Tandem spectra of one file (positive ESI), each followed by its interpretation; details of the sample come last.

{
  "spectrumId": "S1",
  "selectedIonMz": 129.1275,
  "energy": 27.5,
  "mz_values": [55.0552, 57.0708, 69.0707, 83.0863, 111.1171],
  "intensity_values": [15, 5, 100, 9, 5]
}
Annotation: C8H17O+; most likely C8H16O as [M+H]+. No structure assigned. (p = 0.86).

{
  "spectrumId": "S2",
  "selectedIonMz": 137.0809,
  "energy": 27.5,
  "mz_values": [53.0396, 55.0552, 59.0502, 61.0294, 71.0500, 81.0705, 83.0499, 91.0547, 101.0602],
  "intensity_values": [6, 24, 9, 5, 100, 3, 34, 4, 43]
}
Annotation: Mass differences fit 2 H2O to 101.0602, 3 H2O to 83.0499. Main product ions: 101.0602 C5H9O2+, 71.0500 C4H7O+. [M+H]+ of C5H12O4; best candidate, uncertain: Pentaerythritol, OCC(CO)(CO)CO. Likely class: Organooxygen compounds. (p = 0.69).
Candidates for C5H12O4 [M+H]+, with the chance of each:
  Pentaerythritol, OCC(CO)(CO)CO (69%)
  2-Methylerythritol, CC(O)(CO)C(O)CO (4%)
  not listed (27%)

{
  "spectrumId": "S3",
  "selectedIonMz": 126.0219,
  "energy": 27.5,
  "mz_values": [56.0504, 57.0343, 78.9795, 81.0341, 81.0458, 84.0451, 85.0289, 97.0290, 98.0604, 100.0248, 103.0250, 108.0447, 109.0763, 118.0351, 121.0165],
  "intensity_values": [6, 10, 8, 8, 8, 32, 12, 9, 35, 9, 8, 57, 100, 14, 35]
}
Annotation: Unassigned.

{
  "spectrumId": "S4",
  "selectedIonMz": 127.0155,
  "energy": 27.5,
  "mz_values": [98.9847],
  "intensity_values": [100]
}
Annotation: Mass differences fit C2H4 to 98.9847. C2H8O4P+; most likely C2H7O4P as [M+H]+. No structure assigned. (p = 0.91).
Candidates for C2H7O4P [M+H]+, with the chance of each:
  Ethyl dihydrogen phosphate, CCOP(=O)(O)O (15%)
  not listed (85%)

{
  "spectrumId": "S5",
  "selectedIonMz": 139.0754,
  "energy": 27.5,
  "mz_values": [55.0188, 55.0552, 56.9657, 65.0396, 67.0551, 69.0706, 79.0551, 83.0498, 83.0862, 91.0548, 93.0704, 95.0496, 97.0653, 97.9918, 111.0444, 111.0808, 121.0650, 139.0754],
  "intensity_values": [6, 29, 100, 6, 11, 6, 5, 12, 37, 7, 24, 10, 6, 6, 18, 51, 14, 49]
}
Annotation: Mass differences fit H2O to 121.0650, CO to 111.0808, C2H4 to 111.0444, CH2O2 to 93.0704. The ion is C8H11O2+. (p = 1.00).

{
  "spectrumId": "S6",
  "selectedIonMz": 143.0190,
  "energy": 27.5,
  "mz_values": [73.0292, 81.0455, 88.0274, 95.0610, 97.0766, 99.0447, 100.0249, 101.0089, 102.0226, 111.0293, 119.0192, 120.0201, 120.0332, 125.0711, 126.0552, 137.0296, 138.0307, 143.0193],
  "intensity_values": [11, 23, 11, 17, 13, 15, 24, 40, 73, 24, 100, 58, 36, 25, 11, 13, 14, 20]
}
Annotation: Mass differences fit C2H2O to 101.0089.

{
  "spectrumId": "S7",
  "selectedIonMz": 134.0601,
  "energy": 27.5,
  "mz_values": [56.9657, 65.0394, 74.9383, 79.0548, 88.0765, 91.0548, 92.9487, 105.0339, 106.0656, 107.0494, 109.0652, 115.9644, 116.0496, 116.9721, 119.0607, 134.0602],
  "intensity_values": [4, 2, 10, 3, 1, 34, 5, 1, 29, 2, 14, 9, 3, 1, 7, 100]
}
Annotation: Mass differences fit CO to 106.0656, HNCO to 91.0548. Fragment formulas: 116.0496 C8H6N+, 107.0494 C7H7O+, 106.0656 C7H8N+, 91.0548 C7H7+, 79.0548 C6H7+, 65.0394 C5H5+. C8H8NO+; most likely C8H7NO as [M+H]+. No structure assigned. Likely class: Benzene and substituted derivatives. (p = 0.77).
Candidates, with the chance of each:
  2-tolyl isocyanate, Cc1ccccc1N=C=O as [M+H]+ (39%)
  N-Methylanthranilic Acid, CNc1ccccc1C(=O)O as [M+H-H2O]+ (6%)
  4-tolyl isocyanate, Cc1ccc(N=C=O)cc1 as [M+H]+ (4%)
  not listed (51%)

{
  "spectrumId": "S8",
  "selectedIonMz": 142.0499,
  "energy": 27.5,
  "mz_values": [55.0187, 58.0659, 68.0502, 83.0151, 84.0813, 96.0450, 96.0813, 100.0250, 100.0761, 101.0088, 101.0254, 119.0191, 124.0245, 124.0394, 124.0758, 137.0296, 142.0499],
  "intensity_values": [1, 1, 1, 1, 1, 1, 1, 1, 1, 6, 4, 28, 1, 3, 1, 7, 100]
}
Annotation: Mass differences fit H2O to 124.0394. Assigned ions: 124.0394 C6H6NO2+, 96.0450 C5H6NO+. Ion formula probably C6H8NO3+.

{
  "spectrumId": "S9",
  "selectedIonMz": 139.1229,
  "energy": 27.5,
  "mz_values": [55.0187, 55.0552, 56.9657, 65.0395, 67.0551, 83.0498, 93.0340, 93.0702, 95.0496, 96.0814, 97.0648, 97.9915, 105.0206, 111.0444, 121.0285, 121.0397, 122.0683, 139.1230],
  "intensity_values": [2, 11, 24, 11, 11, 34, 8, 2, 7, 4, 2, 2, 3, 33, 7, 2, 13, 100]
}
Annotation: Ion formula probably C8H15N2+. This spectrum alone may not be enough to confirm it.

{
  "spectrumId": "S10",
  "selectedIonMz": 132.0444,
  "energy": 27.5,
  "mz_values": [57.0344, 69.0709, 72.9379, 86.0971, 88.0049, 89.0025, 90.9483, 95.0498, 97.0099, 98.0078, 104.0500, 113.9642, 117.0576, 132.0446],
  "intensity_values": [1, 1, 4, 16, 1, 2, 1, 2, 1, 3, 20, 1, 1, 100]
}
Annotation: Mass differences fit CO to 104.0500. Ion formula probably C8H6NO+. This spectrum alone may not be enough to confirm it.

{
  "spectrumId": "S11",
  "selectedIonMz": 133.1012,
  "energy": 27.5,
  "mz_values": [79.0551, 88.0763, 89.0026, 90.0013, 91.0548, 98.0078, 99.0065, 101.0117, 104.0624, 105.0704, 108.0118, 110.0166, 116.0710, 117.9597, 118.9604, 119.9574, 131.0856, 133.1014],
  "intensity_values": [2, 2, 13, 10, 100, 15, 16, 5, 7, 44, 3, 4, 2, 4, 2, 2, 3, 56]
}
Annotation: Mass differences fit C2H4 to 105.0704, C3H6 to 91.0548. Ion formula probably C10H13+. This spectrum alone may not be enough to confirm it. (p = 0.77).

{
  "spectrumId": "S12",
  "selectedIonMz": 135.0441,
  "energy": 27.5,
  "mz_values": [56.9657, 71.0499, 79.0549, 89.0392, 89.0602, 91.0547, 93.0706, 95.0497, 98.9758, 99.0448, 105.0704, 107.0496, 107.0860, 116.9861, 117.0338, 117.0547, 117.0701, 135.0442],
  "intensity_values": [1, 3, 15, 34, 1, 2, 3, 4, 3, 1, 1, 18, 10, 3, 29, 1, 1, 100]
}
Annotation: Mass differences fit H2O to 117.0338, CO to 107.0496, CH2O2 to 89.0392. Fragments: 117.0338 C8H5O+, 89.0392 C7H5+. C8H7O2+; most likely C8H6O2 as [M+H]+. No structure assigned. (p = 0.81).
Candidates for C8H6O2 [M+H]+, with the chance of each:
  Phthalide, O=C1OCc2ccccc21 (5%)
  cycloocta-2,5,7-triene-1,4-dione, O=c1ccccc(=O)cc1 (5%)
  4H-1-benzofuran-2-one, O=C1C=C2CC=CC=C2O1 (4%)
  Phthalaldehyde, O=Cc1ccccc1C=O (3%)
  not listed (83%)

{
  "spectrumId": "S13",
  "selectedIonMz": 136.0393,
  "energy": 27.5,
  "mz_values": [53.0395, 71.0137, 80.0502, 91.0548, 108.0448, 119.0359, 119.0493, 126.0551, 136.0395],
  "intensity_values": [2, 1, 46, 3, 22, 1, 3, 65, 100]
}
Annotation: Mass differences fit CO to 108.0448. Peaks explained: 108.0448 C6H6NO+, 80.0502 C5H6N+. The ion is C7H6NO2+. (p = 1.00).

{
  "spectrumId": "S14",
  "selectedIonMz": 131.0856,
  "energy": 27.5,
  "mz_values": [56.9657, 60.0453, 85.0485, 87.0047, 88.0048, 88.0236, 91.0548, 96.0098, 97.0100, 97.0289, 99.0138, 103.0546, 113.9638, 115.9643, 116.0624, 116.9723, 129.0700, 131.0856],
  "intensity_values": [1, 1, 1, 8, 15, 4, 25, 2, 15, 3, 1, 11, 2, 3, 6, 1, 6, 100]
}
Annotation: Mass differences fit C2H4 to 103.0546. Fragment formulas: 103.0546 C8H7+, 91.0548 C7H7+. Ion formula probably C10H11+.

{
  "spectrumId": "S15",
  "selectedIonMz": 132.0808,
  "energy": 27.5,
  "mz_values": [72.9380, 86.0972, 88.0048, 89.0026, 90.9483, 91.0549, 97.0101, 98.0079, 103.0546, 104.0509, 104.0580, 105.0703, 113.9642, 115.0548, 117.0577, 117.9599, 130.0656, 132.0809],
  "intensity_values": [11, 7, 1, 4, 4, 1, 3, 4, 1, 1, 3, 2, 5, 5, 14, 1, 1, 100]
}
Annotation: Mass differences fit NH3 to 115.0548, HCN to 105.0703. Ion formula probably C9H10N+. This spectrum alone may not be enough to confirm it.

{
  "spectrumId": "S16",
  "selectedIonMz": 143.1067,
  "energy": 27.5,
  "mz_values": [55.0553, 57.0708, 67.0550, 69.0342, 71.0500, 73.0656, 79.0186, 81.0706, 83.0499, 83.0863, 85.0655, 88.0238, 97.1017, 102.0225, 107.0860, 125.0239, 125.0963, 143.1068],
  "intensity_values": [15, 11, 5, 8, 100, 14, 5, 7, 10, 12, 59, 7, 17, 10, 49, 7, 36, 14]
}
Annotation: Mass differences fit H2O to 125.0963, 2 H2O to 107.0860, CH2O2 to 97.1017, C2H4O2 to 83.0863. Main product ions: 85.0655 C5H9O+, 71.0500 C4H7O+. C8H15O2+; most likely C8H14O2 as [M+H]+. No structure assigned. (p = 0.88).

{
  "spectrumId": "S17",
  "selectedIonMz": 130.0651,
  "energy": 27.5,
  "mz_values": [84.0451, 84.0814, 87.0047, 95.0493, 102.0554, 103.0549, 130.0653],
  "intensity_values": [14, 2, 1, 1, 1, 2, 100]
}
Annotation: Mass differences fit HCN to 103.0549. Small ions: 103.0549 C8H7+.

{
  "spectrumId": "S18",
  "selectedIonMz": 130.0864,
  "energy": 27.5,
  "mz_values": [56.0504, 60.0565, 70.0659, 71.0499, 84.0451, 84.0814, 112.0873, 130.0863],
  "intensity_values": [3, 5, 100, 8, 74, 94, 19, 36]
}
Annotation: Mass differences fit CH2O2 to 84.0814, C2H6O to 84.0451, C2H4O2 to 70.0659. Peaks explained: 84.0814 C5H10N+, 84.0451 C4H6NO+, 70.0659 C4H8N+. C6H12NO2+; most likely C6H11NO2 as [M+H]+. No structure assigned. (p = 0.74).

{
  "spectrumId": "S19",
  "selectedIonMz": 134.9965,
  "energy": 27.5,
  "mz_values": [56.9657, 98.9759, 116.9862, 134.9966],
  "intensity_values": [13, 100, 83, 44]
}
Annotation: Likely inorganic or metal-containing ion. (p = 0.80).

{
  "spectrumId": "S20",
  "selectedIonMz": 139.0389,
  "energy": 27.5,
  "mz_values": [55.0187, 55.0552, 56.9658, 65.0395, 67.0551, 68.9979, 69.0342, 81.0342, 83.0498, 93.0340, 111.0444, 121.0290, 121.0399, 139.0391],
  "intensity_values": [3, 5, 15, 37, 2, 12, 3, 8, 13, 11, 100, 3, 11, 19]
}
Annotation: Mass differences fit CO to 111.0444, CH2O2 to 93.0340, C2H2O3 to 65.0395. Assigned ions: 111.0444 C6H7O2+, 65.0395 C5H5+. C7H7O3+; most likely C7H6O3 as [M+H]+. No structure assigned. (p = 0.76).
Candidates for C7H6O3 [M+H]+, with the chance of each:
  O=c1ccc(O)ccc1O (in silico) (8%)
  O=c1ccc(O)cc(O)c1 (in silico) (7%)
  not listed (85%)

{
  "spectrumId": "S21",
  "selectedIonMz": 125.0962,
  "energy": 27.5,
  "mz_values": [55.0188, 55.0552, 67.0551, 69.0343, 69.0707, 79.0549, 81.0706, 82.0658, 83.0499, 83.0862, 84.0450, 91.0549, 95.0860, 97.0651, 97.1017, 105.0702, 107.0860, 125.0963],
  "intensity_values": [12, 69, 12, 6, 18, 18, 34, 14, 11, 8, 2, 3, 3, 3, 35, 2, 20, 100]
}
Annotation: Mass differences fit H2O to 107.0860, CO to 97.1017, C3H6 to 83.0499, C2H6O to 79.0549. Fragments: 107.0860 C8H11+, 97.1017 C7H13+, 81.0706 C6H9+, 79.0549 C6H7+, 69.0707 C5H9+, 55.0552 C4H7+. C8H13O+; most likely C8H12O as [M+H]+. No structure assigned. (p = 0.78).

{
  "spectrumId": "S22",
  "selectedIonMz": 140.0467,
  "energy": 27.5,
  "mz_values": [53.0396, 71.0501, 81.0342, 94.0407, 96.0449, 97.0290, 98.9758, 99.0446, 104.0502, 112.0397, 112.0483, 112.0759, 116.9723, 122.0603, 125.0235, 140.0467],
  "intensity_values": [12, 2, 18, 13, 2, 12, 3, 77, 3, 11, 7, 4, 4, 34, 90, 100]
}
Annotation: Mass differences fit CH2O2 to 94.0407. Small ions: 125.0235 C6H5O3+, 112.0397 C5H6NO2+, 99.0446 C5H7O2+, 97.0290 C5H5O2+, 81.0342 C5H5O+.

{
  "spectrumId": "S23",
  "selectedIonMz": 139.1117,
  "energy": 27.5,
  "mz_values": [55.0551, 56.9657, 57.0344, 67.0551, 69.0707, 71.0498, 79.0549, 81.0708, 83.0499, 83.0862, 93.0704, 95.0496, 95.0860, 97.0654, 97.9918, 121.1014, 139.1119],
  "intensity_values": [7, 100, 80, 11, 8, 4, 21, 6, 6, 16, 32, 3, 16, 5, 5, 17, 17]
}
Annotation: Mass differences fit H2O to 121.1014, C2H6O to 93.0704. Peaks explained: 121.1014 C9H13+, 95.0860 C7H11+, 93.0704 C7H9+, 83.0862 C6H11+, 79.0549 C6H7+, 57.0344 C3H5O+. The ion is C9H15O+. (p = 1.00).

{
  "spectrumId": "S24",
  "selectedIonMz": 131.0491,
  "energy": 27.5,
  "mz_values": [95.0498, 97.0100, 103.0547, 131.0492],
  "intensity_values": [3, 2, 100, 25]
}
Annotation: Mass differences fit CO to 103.0547. The ion is C9H7O+. (p = 1.00).
Candidates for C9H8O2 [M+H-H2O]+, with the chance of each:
  Cinnamic acid, O=C(O)C=Cc1ccccc1 (30%)
  not listed (70%)

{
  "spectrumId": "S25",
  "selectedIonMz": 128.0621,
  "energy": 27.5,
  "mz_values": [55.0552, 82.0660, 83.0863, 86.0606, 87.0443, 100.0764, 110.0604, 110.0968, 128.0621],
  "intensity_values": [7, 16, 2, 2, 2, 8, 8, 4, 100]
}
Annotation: Unassigned.

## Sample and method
Source given for the study: Coptis chinensis
Acquired on: Q Exactive
Data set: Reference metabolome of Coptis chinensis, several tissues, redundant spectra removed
